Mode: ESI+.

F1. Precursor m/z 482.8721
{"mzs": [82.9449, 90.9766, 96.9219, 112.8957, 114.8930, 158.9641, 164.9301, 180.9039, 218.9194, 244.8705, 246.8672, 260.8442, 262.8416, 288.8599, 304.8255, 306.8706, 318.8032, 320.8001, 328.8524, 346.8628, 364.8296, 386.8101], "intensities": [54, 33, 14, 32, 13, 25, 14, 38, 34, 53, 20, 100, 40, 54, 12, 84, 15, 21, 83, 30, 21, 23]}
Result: Likely inorganic or metal-containing ion. Eluted at 0.6 min.

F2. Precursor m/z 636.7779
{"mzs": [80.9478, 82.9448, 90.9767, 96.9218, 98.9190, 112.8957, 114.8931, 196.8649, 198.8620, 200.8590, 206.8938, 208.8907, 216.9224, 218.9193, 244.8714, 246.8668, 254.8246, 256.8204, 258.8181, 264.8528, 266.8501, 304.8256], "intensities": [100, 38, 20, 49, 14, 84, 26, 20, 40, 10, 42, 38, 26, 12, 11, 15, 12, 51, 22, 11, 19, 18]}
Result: Likely inorganic or metal-containing ion. Eluted at 0.6 min.

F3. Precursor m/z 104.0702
{"mzs": [57.0338, 58.0654, 60.0810, 67.0210, 76.0261, 82.0261, 84.0149, 85.0314, 86.0600, 86.0964, 87.0440, 91.0314, 104.0705], "intensities": [3, 100, 4, 2, 22, 8, 3, 13, 2, 2, 6, 3, 8], "annotation": ["", "C3H8N+ (loss of CH2O2)", "", "", "", "", "", "", "", "", "C4H7O2+ (loss of NH3)", "", "precursor"]}
Result: Likely formula C4H9NO2 ([M+H]+, ion C4H10NO2+). Eluted at 0.7 min.

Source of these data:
Source: Mandrillus sphinx
Mass spectrometer: Q Exactive
Method: LC-MS/MS, Q Exactive, DDA
Extract: 50% methanol
Material: feces
Data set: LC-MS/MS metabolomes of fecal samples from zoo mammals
Tags: Feces
